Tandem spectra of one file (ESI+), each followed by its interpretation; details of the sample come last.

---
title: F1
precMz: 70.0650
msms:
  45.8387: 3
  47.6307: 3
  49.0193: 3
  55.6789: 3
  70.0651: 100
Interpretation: Composition C4H8N+; not identified further. Possibly formed in the source. RT = 420 s CE 50.

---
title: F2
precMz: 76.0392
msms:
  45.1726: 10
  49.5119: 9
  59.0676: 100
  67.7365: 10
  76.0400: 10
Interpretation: Tentative composition C2H6NO2+. This scan alone may not settle the call. The spectrum may be mixed. RT = 419 s CE 50.

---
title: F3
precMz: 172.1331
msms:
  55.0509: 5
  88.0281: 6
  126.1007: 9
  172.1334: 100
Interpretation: Tentative composition C9H18NO2+. RT = 420 s CE 50.

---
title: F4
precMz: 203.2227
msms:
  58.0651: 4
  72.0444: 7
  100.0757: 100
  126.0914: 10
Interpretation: Tentative composition C10H27N4+. The spectrum may be mixed. RT = 421 s CE 50.

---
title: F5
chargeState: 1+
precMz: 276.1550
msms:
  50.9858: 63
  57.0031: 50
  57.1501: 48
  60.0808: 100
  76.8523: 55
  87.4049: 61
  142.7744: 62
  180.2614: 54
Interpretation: Tentative composition C11H22N3O5+. This scan alone may not settle the call. Some main peaks are unassigned, so the spectrum may be mixed. RT = 420 s CE 50.

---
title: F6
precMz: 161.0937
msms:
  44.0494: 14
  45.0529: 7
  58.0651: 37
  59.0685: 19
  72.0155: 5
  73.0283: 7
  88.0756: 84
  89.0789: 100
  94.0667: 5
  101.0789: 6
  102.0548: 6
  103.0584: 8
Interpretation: Low-mass fragments fit 102.0548 C4H8NO2+, 88.0756 C4H10NO+, 73.0283 C3H5O2+, 58.0651 C3H8N+, 44.0494 C2H6N+. The spectrum may be mixed. RT = 420 s CE 50.

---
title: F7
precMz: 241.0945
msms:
  58.0651: 100  # C3H8N+
  70.0650: 11  # C4H8N+
  84.0807: 41  # C5H10N+
  98.0964: 8  # C6H12N+
  128.1070: 16  # C7H14NO+
  144.1021: 6  # C7H14NO2+ (C2H4KNO lost)
  168.1022: 3
  196.0967: 26
Interpretation: [M+K]+ of C9H18N2O3; best candidate, uncertain: N-Acetylisoputreanine, CC(=O)NCCCNCCCC(=O)O. Likely class: Carboxylic acids and derivatives. This ion alone may not settle the call. Estimated probability 0.62. The spectrum may be mixed. RT = 421 s CE 50.

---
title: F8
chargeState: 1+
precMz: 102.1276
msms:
  46.0652: 8  # C2H8N+ (C4H8 lost)
  74.0965: 15  # C4H12N+ (C2H4 lost)
  76.9894: 7
  102.1276: 100  # C6H16N+ (precursor)
Interpretation: Ion C6H16N+, likely [M+H]+ of C6H15N; structure open. Likely class: Organonitrogen compounds. Estimated probability 0.83. RT = 421 s CE 50.
Candidates for C6H15N [M+H]+, with the chance of each: Triethylamine, CCN(CC)CC: 0.48; hexylamine, CCCCCCN: 0.08; not listed: 0.44

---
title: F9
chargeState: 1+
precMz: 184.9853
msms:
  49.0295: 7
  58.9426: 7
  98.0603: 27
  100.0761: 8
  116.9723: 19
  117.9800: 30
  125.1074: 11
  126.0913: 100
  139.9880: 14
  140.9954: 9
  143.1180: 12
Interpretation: Reads as inorganic or metal-containing ion. This scan alone may not settle the call. Estimated probability 0.78. RT = 420 s CE 50.

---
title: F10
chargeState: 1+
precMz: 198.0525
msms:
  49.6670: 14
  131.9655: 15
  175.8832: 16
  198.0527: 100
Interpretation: Composition C7H13KNO3+; not identified further. This ion alone may not settle the call. RT = 421 s CE 50.

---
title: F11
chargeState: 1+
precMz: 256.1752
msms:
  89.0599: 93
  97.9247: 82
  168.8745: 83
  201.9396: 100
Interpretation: Composition C10H26NO6+; not identified further. This ion alone may not settle the call. Some main peaks are unassigned, so the spectrum may be mixed. RT = 421 s CE 50.

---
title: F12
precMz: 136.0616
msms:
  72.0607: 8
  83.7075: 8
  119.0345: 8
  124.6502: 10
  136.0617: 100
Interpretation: Composition C5H6N5+; not identified further. This scan alone may not settle the call. RT = 419 s CE 50.

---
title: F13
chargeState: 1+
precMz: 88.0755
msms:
  43.0179: 29  # C2H3O+ (C2H7N lost)
  54.2096: 7
  70.0652: 47  # C4H8N+ (H2O lost)
  88.0757: 100  # C4H10NO+ (precursor)
Interpretation: Composition C4H10NO+; not identified further. Possibly formed in the source. Estimated probability 1.00. RT = 423 s CE 50.

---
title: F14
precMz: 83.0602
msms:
  42.0338: 100  # C2H4N+ (C2H3N lost)
  83.0603: 22  # C4H7N2+ (precursor)
Interpretation: Composition C4H7N2+; not identified further. This scan alone may not settle the call. Estimated probability 0.98. RT = 420 s CE 50.

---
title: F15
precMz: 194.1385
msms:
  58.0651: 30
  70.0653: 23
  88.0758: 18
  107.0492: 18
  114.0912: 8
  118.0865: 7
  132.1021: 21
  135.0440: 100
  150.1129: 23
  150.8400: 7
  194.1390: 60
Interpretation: Composition C8H20NO4+; not identified further. The spectrum may be mixed. RT = 420 s CE 50.

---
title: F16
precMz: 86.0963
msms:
  40.6962: 20
  44.0495: 58  # C2H6N+ (C3H6 lost)
  55.5392: 20
  69.0699: 41  # C5H9+ (NH3 lost)
  86.0963: 100  # C5H12N+ (precursor)
Interpretation: Composition C5H12N+; not identified further. Possibly formed in the source. Estimated probability 1.00. RT = 421 s CE 50.

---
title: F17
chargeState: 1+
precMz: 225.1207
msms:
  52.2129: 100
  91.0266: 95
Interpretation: Composition C9H18N2NaO3+; not identified further. This ion alone may not settle the call. Some main peaks are unassigned, so the spectrum may be mixed. RT = 421 s CE 50.

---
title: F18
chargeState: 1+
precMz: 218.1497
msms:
  76.8818: 11
  129.9400: 11
  160.0970: 100  # C7H14NO3+ (C2H6N2 lost)
  201.7844: 10
Interpretation: Tentative composition C9H20N3O3+. Estimated probability 0.52. RT = 421 s CE 50.

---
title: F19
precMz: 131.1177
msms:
  57.0701: 12  # C4H9+ (C2H6N2O lost)
  78.0868: 9
  86.0965: 9  # C5H12N+ (CH3NO lost)
  131.1177: 100  # C6H15N2O+ (precursor)
Interpretation: Ion C6H15N2O+, likely [M+H]+ of C6H14N2O; structure open. Estimated probability 0.85. RT = 422 s CE 50.
Candidates for C6H14N2O [M+H]+, with the chance of each: 2-(2-methylpropylamino)acetamide, CC(C)CNCC(N)=O: 0.07; isoleucinamide, CCC(C)C(N)C(N)=O: 0.03; not listed: 0.90

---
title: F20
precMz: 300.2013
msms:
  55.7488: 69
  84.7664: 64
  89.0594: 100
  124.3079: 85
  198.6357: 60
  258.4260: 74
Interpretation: Tentative composition C12H30NO7+. This ion alone may not settle the call. Some main peaks are unassigned, so the spectrum may be mixed. RT = 422 s CE 50.

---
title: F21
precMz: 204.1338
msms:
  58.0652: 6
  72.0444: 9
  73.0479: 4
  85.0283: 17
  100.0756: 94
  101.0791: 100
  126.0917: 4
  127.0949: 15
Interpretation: Low-mass fragments fit 100.0756 C5H10NO+, 85.0283 C4H5O2+, 72.0444 C3H6NO+, 58.0652 C3H8N+. The spectrum may be mixed. RT = 420 s CE 50.

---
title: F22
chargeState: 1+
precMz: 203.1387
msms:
  58.0650: 3
  72.0444: 6  # C3H6NO+
  100.0756: 100  # C5H10NO+
  126.0913: 10  # C7H12NO+ (C2H7NO2 lost)
  203.1390: 15  # C9H19N2O3+ (precursor)
Interpretation: [M+H]+ of C9H18N2O3; best candidate, uncertain: N-Acetylisoputreanine, CC(=O)NCCCNCCCC(=O)O. Likely class: Carboxylic acids and derivatives. Estimated probability 0.68. RT = 419 s CE 50.
Candidates for C9H18N2O3 [M+H]+, with the chance of each: N-Acetylisoputreanine, CC(=O)NCCCNCCCC(=O)O: 0.68; not listed: 0.32

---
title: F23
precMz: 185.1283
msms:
  58.9425: 7
  98.0602: 24  # C5H8NO+ (C4H9NO lost)
  112.8932: 6
  116.9722: 22
  117.9799: 25
  125.1074: 13  # C7H13N2+ (C2H4O2 lost)
  126.0914: 100  # C7H12NO+ (C2H5NO lost)
  140.9964: 10
  143.1182: 8  # C7H15N2O+ (C2H2O lost)
  185.1295: 11  # C9H17N2O2+ (precursor)
Interpretation: [M+H]+ of C9H16N2O2; best candidate, uncertain: N-[3-(2-oxopyrrolidin-1-yl)propyl]acetamide, CC(=O)NCCCN1CCCC1=O. Estimated probability 0.64. The spectrum may be mixed. RT = 421 s CE 50.
Candidates for C9H16N2O2 [M+H]+, with the chance of each: N-[3-(2-oxopyrrolidin-1-yl)propyl]acetamide, CC(=O)NCCCN1CCCC1=O: 0.64; not listed: 0.36

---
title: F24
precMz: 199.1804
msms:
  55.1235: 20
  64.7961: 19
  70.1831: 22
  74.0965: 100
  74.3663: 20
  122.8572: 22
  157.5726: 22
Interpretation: Composition C11H23N2O+; not identified further. This scan alone may not settle the call. Some main peaks are unassigned, so the spectrum may be mixed. RT = 423 s CE 50.

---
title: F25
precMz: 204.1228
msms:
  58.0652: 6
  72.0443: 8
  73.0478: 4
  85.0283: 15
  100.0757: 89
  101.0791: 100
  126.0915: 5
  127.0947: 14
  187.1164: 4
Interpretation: Composition C9H18NO4+; not identified further. The spectrum may be mixed. RT = 421 s CE 50.

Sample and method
Sample origin: Homo sapiens (uninfected)
Acquired on: Thermo Orbitrap Exploris 240
Health: uninfected
Material: red blood cells
Dose: 41 µM
Time: 12 h
This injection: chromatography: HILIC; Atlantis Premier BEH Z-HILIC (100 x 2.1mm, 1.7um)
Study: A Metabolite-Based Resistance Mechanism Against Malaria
